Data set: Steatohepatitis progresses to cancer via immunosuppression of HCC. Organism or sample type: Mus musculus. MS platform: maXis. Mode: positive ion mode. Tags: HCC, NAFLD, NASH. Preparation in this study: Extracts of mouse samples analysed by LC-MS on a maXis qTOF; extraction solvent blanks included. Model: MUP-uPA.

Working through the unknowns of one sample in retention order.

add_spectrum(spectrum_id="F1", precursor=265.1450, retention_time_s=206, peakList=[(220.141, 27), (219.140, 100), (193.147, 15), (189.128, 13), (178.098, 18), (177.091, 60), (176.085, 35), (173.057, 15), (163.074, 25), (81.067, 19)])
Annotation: Likely formula C15H20O4 ([M+H]+, ion C15H21O4+).
Peaks: 177.091 C11H13O2+; 189.128 C13H17O+; 219.140 C14H19O2+

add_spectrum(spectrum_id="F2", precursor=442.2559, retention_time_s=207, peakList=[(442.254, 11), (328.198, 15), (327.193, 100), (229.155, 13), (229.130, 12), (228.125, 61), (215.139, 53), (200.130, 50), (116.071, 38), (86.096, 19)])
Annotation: [M+H]+ of C21H35N3O7; a weak lead is COC(=O)CCC(=O)NC(CC(C)C)C(=O)NC(C(=O)N1CCCC1C(=O)O)C(C)C or something close to it. Likely class: Carboxylic acids and derivatives.
Peaks: 86.096 C5H12N+; 116.071 C5H10NO2+; 200.130 C10H18NO3+; 215.139 C10H19N2O3+; 228.125 C11H18NO4+; 229.155 C11H21N2O3+; 327.193 C16H27N2O5+; 442.254 precursor
Structure candidates for C21H35N3O7 [M+H]+, most likely first: 0.11 COC(=O)CCC(=O)NC(CC(C)C)C(=O)NC(C(=O)N1CCCC1C(=O)O)C(C)C; 0.03 CC(C)CC(NC(=O)CCCC(=O)O)C(=O)NC(C(=O)N1CCCC1C(=O)O)C(C)C (in silico); 0.86 something else

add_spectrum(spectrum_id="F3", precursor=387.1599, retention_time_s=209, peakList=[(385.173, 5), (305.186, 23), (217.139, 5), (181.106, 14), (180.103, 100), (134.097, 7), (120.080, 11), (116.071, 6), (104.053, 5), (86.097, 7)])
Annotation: Tentative formulas, best first: C17H27N2O6S+, score 0.11. Low-mass fragments fit 116.071 C5H10NO2+, 86.097 C5H12N+.

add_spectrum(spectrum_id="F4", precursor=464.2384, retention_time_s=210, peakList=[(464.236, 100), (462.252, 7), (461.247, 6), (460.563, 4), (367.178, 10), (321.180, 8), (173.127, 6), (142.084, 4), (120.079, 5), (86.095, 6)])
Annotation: [M+Na]+ of C21H35N3O7; a weak lead is COC(=O)CCC(=O)NC(CC(C)C)C(=O)NC(C(=O)N1CCCC1C(=O)O)C(C)C or something close to it. Another ion of the same compound would help confirm this.
Peaks: 86.095 C5H12N+; 142.084 C5H13NNaO2+; 173.127 C8H17N2O2+; 464.236 precursor

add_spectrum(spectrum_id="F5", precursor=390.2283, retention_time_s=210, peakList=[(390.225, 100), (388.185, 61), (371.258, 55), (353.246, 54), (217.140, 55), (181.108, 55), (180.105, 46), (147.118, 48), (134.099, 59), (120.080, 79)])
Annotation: Unassigned.

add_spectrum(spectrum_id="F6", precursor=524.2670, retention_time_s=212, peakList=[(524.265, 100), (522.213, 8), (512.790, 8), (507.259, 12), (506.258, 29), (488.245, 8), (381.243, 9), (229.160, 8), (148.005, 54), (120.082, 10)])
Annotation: Tentative composition C25H43NNaO7S+.
Peaks: 120.082 C8H10N+; 506.258 C25H41NNaO6S+; 524.265 precursor

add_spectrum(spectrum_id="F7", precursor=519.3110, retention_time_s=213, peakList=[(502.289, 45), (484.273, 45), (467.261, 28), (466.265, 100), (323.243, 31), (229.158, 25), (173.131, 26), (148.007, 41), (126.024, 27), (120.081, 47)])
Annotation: [M+NH4]+ of C25H43NO7S; a weak lead is CC(CC(=O)NCCS(=O)(=O)O)C1CCC2C3C(O)CC4CC(O)CCC4(C)C3CC(O)C12C or something close to it.
Peaks: 120.081 C8H10N+; 126.024 C2H8NO3S+; 148.007 C4H6NO3S+; 173.131 C13H17+; 466.265 C25H40NO5S+; 467.261 C24H39N2O5S+; 484.273 C25H42NO6S+; 502.289 C25H44NO7S+
Structure candidates for C25H43NO7S [M+NH4]+, most likely first: 0.45 CC(CC(=O)NCCS(=O)(=O)O)C1CCC2C3C(O)CC4CC(O)CCC4(C)C3CC(O)C12C; 0.55 something else

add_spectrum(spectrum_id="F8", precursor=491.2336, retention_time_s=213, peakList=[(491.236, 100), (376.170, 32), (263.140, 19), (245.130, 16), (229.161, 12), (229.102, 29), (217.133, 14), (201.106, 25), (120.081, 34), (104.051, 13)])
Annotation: Likely formula C24H34N4O5S ([M+H]+, ion C24H35N4O5S+).
Peaks: 120.081 C8H10N+; 201.106 C9H17N2OS+; 217.133 C13H17N2O+; 263.140 C14H19N2O3+; 491.236 precursor
Structure candidates for C24H34N4O5S [M+H]+, most likely first: 0.22 CSCCC(N)C(=O)N1CCCC1C(=O)NC(Cc1ccccc1)C(=O)N1CCCC1C(=O)O (in silico); 0.78 something else
